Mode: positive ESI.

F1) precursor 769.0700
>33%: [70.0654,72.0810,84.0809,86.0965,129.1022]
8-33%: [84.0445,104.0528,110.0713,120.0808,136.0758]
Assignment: Low-mass fragments fit 136.0758 C8H10NO+, 129.1022 C6H13N2O+, 120.0808 C8H10N+, 110.0713 C5H8N3+, 86.0965 C5H12N+, 84.0809 C5H10N+, 84.0445 C4H6NO+, 72.0810 C4H10N+, 70.0654 C4H8N+. Eluted at 257 s.

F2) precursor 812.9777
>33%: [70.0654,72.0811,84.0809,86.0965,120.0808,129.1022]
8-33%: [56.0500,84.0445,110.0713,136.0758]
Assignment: Low-mass fragments fit 136.0758 C8H10NO+, 129.1022 C6H13N2O+, 120.0808 C8H10N+, 110.0713 C5H8N3+, 86.0965 C5H12N+, 84.0809 C5H10N+, 84.0445 C4H6NO+, 72.0811 C4H10N+, 70.0654 C4H8N+, 56.0500 C3H6N+. Eluted at 258 s.

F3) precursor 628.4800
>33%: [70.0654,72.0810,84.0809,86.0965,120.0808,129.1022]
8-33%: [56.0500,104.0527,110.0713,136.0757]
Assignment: Low-mass fragments fit 136.0757 C8H10NO+, 129.1022 C6H13N2O+, 120.0808 C8H10N+, 110.0713 C5H8N3+, 86.0965 C5H12N+, 84.0809 C5H10N+, 72.0810 C4H10N+, 70.0654 C4H8N+, 56.0500 C3H6N+. Eluted at 259 s.

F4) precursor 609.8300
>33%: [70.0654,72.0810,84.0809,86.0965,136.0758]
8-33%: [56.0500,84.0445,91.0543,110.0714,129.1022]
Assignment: Low-mass fragments fit 136.0758 C8H10NO+, 129.1022 C6H13N2O+, 110.0714 C5H8N3+, 91.0543 C7H7+, 86.0965 C5H12N+, 84.0809 C5H10N+, 84.0445 C4H6NO+, 72.0810 C4H10N+, 70.0654 C4H8N+, 56.0500 C3H6N+. Eluted at 261 s.

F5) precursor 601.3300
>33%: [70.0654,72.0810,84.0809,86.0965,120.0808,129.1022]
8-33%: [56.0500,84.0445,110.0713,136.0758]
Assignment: Low-mass fragments fit 136.0758 C8H10NO+, 129.1022 C6H13N2O+, 120.0808 C8H10N+, 110.0713 C5H8N3+, 86.0965 C5H12N+, 84.0809 C5H10N+, 84.0445 C4H6NO+, 72.0810 C4H10N+, 70.0654 C4H8N+, 56.0500 C3H6N+. Eluted at 262 s.

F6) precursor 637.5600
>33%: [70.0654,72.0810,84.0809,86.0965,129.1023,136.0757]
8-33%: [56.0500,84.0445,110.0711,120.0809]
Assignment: Low-mass fragments fit 136.0757 C8H10NO+, 129.1023 C6H13N2O+, 120.0809 C8H10N+, 110.0711 C5H8N3+, 86.0965 C5H12N+, 84.0809 C5H10N+, 84.0445 C4H6NO+, 72.0810 C4H10N+, 70.0654 C4H8N+, 56.0500 C3H6N+. Eluted at 263 s.

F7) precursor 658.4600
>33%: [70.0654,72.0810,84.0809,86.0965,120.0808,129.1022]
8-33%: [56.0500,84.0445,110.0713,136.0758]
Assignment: Low-mass fragments fit 136.0758 C8H10NO+, 129.1022 C6H13N2O+, 120.0808 C8H10N+, 110.0713 C5H8N3+, 86.0965 C5H12N+, 84.0809 C5H10N+, 84.0445 C4H6NO+, 72.0810 C4H10N+, 70.0654 C4H8N+, 56.0500 C3H6N+. Eluted at 264 s.

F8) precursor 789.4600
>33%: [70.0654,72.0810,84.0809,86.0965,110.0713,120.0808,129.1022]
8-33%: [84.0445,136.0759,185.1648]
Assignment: Low-mass fragments fit 136.0759 C8H10NO+, 129.1022 C6H13N2O+, 120.0808 C8H10N+, 110.0713 C5H8N3+, 86.0965 C5H12N+, 84.0809 C5H10N+, 84.0445 C4H6NO+, 72.0810 C4H10N+, 70.0654 C4H8N+. Eluted at 265 s.

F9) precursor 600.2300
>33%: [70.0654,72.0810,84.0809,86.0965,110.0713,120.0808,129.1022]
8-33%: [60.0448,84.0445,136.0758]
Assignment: Formula candidates: C28H34N5O10+ (97% of fragment height). Low-mass fragments fit 136.0758 C8H10NO+, 129.1022 C6H13N2O+, 120.0808 C8H10N+, 110.0713 C5H8N3+, 86.0965 C5H12N+, 84.0809 C5H10N+, 84.0445 C4H6NO+, 72.0810 C4H10N+, 70.0654 C4H8N+, 60.0448 C2H6NO+. Eluted at 267 s.

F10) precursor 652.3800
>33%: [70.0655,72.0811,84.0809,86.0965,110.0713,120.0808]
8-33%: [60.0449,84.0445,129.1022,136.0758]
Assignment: Formula candidates: C33H54N3O10+ (97% of fragment height). Low-mass fragments fit 136.0758 C8H10NO+, 129.1022 C6H13N2O+, 120.0808 C8H10N+, 110.0713 C5H8N3+, 86.0965 C5H12N+, 84.0809 C5H10N+, 84.0445 C4H6NO+, 72.0811 C4H10N+, 70.0655 C4H8N+, 60.0449 C2H6NO+. Eluted at 269 s.

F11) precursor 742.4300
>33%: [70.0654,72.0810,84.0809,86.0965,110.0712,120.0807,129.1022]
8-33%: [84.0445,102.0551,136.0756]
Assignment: Low-mass fragments fit 136.0756 C8H10NO+, 129.1022 C6H13N2O+, 120.0807 C8H10N+, 110.0712 C5H8N3+, 102.0551 C4H8NO2+, 86.0965 C5H12N+, 84.0809 C5H10N+, 84.0445 C4H6NO+, 72.0810 C4H10N+, 70.0654 C4H8N+. Eluted at 271 s.

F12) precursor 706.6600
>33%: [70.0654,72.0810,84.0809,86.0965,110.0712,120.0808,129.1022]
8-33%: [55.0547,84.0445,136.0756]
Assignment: Formula candidates: C47H84N3O+ (94% of fragment height). Low-mass fragments fit 136.0756 C8H10NO+, 129.1022 C6H13N2O+, 120.0808 C8H10N+, 110.0712 C5H8N3+, 86.0965 C5H12N+, 84.0809 C5H10N+, 84.0445 C4H6NO+, 72.0810 C4H10N+, 70.0654 C4H8N+, 55.0547 C4H7+. Eluted at 272 s.

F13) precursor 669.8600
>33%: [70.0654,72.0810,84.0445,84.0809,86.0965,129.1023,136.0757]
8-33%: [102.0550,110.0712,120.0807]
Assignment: Low-mass fragments fit 136.0757 C8H10NO+, 129.1023 C6H13N2O+, 120.0807 C8H10N+, 110.0712 C5H8N3+, 102.0550 C4H8NO2+, 86.0965 C5H12N+, 84.0809 C5H10N+, 84.0445 C4H6NO+, 72.0810 C4H10N+, 70.0654 C4H8N+. Eluted at 272 s.

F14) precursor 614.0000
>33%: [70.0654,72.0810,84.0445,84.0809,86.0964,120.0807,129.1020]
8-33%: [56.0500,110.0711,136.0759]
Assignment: Low-mass fragments fit 136.0759 C8H10NO+, 129.1020 C6H13N2O+, 120.0807 C8H10N+, 110.0711 C5H8N3+, 86.0964 C5H12N+, 84.0809 C5H10N+, 84.0445 C4H6NO+, 72.0810 C4H10N+, 70.0654 C4H8N+, 56.0500 C3H6N+. Eluted at 273 s.

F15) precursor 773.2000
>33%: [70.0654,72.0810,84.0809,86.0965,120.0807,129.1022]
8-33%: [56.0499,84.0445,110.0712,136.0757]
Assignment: Low-mass fragments fit 136.0757 C8H10NO+, 129.1022 C6H13N2O+, 120.0807 C8H10N+, 110.0712 C5H8N3+, 86.0965 C5H12N+, 84.0809 C5H10N+, 84.0445 C4H6NO+, 72.0810 C4H10N+, 70.0654 C4H8N+, 56.0499 C3H6N+. Eluted at 274 s.

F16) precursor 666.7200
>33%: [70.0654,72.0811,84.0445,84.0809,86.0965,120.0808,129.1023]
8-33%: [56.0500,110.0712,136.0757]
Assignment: Low-mass fragments fit 136.0757 C8H10NO+, 129.1023 C6H13N2O+, 120.0808 C8H10N+, 110.0712 C5H8N3+, 86.0965 C5H12N+, 84.0809 C5H10N+, 84.0445 C4H6NO+, 72.0811 C4H10N+, 70.0654 C4H8N+, 56.0500 C3H6N+. Eluted at 279 s.

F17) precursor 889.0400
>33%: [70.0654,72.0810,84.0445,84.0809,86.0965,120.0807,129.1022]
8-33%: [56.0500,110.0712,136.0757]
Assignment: Low-mass fragments fit 136.0757 C8H10NO+, 129.1022 C6H13N2O+, 120.0807 C8H10N+, 110.0712 C5H8N3+, 86.0965 C5H12N+, 84.0809 C5H10N+, 84.0445 C4H6NO+, 72.0810 C4H10N+, 70.0654 C4H8N+, 56.0500 C3H6N+. Eluted at 282 s.

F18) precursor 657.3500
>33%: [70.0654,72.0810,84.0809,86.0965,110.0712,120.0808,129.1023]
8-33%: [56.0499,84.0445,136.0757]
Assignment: Low-mass fragments fit 136.0757 C8H10NO+, 129.1023 C6H13N2O+, 120.0808 C8H10N+, 110.0712 C5H8N3+, 86.0965 C5H12N+, 84.0809 C5H10N+, 84.0445 C4H6NO+, 72.0810 C4H10N+, 70.0654 C4H8N+, 56.0499 C3H6N+. Eluted at 283 s.

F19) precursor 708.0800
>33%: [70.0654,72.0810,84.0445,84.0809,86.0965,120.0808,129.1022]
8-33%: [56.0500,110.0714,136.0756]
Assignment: Low-mass fragments fit 136.0756 C8H10NO+, 129.1022 C6H13N2O+, 120.0808 C8H10N+, 110.0714 C5H8N3+, 86.0965 C5H12N+, 84.0809 C5H10N+, 84.0445 C4H6NO+, 72.0810 C4H10N+, 70.0654 C4H8N+, 56.0500 C3H6N+. Eluted at 296 s.

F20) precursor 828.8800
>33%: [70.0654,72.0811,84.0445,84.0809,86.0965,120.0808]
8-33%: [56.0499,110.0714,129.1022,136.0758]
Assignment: Low-mass fragments fit 136.0758 C8H10NO+, 129.1022 C6H13N2O+, 120.0808 C8H10N+, 110.0714 C5H8N3+, 86.0965 C5H12N+, 84.0809 C5H10N+, 84.0445 C4H6NO+, 72.0811 C4H10N+, 70.0654 C4H8N+, 56.0499 C3H6N+. Eluted at 317 s.

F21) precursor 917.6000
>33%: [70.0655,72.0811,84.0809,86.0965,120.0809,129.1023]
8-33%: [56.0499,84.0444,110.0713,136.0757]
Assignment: Low-mass fragments fit 136.0757 C8H10NO+, 129.1023 C6H13N2O+, 120.0809 C8H10N+, 110.0713 C5H8N3+, 86.0965 C5H12N+, 84.0809 C5H10N+, 84.0444 C4H6NO+, 72.0811 C4H10N+, 70.0655 C4H8N+, 56.0499 C3H6N+. Eluted at 323 s.

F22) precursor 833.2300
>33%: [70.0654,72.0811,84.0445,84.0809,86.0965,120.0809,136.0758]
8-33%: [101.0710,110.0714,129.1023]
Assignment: Low-mass fragments fit 136.0758 C8H10NO+, 129.1023 C6H13N2O+, 120.0809 C8H10N+, 110.0714 C5H8N3+, 101.0710 C4H9N2O+, 86.0965 C5H12N+, 84.0809 C5H10N+, 84.0445 C4H6NO+, 72.0811 C4H10N+, 70.0654 C4H8N+. Eluted at 330 s.

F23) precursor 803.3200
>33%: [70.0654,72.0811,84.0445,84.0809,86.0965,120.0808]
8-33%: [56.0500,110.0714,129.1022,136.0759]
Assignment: Low-mass fragments fit 136.0759 C8H10NO+, 129.1022 C6H13N2O+, 120.0808 C8H10N+, 110.0714 C5H8N3+, 86.0965 C5H12N+, 84.0809 C5H10N+, 84.0445 C4H6NO+, 72.0811 C4H10N+, 70.0654 C4H8N+, 56.0500 C3H6N+. Eluted at 336 s.

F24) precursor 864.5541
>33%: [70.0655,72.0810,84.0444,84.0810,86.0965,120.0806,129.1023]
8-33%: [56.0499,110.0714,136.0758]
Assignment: Low-mass fragments fit 136.0758 C8H10NO+, 129.1023 C6H13N2O+, 120.0806 C8H10N+, 110.0714 C5H8N3+, 86.0965 C5H12N+, 84.0810 C5H10N+, 84.0444 C4H6NO+, 72.0810 C4H10N+, 70.0655 C4H8N+, 56.0499 C3H6N+. Eluted at 344 s.

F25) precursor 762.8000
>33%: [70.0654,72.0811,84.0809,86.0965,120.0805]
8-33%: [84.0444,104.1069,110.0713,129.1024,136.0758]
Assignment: Low-mass fragments fit 136.0758 C8H10NO+, 129.1024 C6H13N2O+, 120.0805 C8H10N+, 110.0713 C5H8N3+, 104.1069 C5H14NO+, 86.0965 C5H12N+, 84.0809 C5H10N+, 84.0444 C4H6NO+, 72.0811 C4H10N+, 70.0654 C4H8N+. Eluted at 358 s.

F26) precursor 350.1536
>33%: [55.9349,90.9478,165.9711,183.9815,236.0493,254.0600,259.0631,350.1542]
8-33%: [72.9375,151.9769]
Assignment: Probably not a sample metabolite as such: iron adduct ion, FeC18H30O3+. Confidence 0.92. Eluted at 376 s.

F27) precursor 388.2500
>33%: [126.0220 [C2H8NO3S+]]
8-33%: [67.0545 [C5H7+],81.0700 [C6H9+],95.0856 [C7H11+]]
<8%: [69.0703,109.1013 [C8H13+],121.1019,225.2426,263.2365 [C18H31O+],388.2527 [precursor]]
Assignment: Likely the lipid FA 18:2 amide of taurine (C20H37NO4S, [M+H]+). Confidence 0.81. Eluted at 386 s.

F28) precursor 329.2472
>33%: [329.2473 [precursor]]
8-33%: [81.0701 [C6H9+],105.0699 [C8H9+],117.0698 [C9H9+],121.1012 [C9H13+],131.0856 [C10H11+],133.1010 [C10H13+],145.1008 [C11H13+],159.1169 [C12H15+],173.1327 [C13H17+]]
Assignment: Likely the lipid FA 22:5;O (C22H34O3, [M+H-H2O]+). Confidence 0.83. Eluted at 398 s.

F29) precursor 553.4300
>33%: [89.0597 [C4H9O2+],133.0859 [C6H13O3+]]
8-33%: [177.1127 [C8H17O4+]]
<8%: [263.7166,314.7381,314.9696,327.2003 [C14H31O8+]]
Assignment: Ion C29H61O9+, likely [M+H]+ of C29H60O9; structure open. Confidence 0.81. Eluted at 438 s.
Chance of each structure for C29H60O9 [M+H]+: CCCCCCCCCCCC(C)OCCOCCOCCOCCOCCOCCOCCOCCO 14%; CCCCCCCCCCCCCOCCOCCOCCOCCOCCOCCOCCOCCO 11%; none of these 75%

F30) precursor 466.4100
>33%: [89.0599,133.0861,239.1490 [C10H23O6+]]
8-33%: [313.2733]
<8%: [83.9457,83.9812,95.0510]
Assignment: Ion C25H56NO6+, likely [M+NH4]+ of C25H52O6; structure open. Confidence 0.87. Eluted at 442 s.
Chance of each structure for C25H52O6 [M+NH4]+: CCCCCCCCCCCCCCCOCCOCCOCCOCCOCCO 29%; CCCCCCCCCCCCCC(C)OCCOCCOCCOCCOCCO (in silico) 6%; none of these 65%

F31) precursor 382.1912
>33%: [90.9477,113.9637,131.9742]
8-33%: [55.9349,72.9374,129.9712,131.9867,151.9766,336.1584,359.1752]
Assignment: Probably not a sample metabolite as such: iron adduct ion, FeC18H34N2O3+. Confidence 0.76. Eluted at 448 s.

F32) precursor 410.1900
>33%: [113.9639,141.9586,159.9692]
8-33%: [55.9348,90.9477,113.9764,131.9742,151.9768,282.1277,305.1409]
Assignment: Probably not a sample metabolite as such: iron adduct ion, FeC18H39O4Cl+. Confidence 0.80. Eluted at 449 s.

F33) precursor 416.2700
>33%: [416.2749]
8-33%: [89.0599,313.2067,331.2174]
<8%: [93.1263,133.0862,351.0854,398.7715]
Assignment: Low-mass fragments fit 133.0862 C6H13O3+, 89.0599 C4H9O2+. Eluted at 453 s.

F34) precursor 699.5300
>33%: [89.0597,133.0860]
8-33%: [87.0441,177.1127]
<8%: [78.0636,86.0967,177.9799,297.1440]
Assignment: Low-mass fragments fit 133.0860 C6H13O3+, 89.0597 C4H9O2+, 87.0441 C4H7O2+, 86.0967 C5H12N+. Eluted at 457 s.

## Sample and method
Sample origin: Mus musculus
Acquired on: Q Exactive
Method: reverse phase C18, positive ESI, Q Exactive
Extract: methanol-water (1:1)
Material: jejunum
Dataset: ABX 3D Mouse Plates 1-16
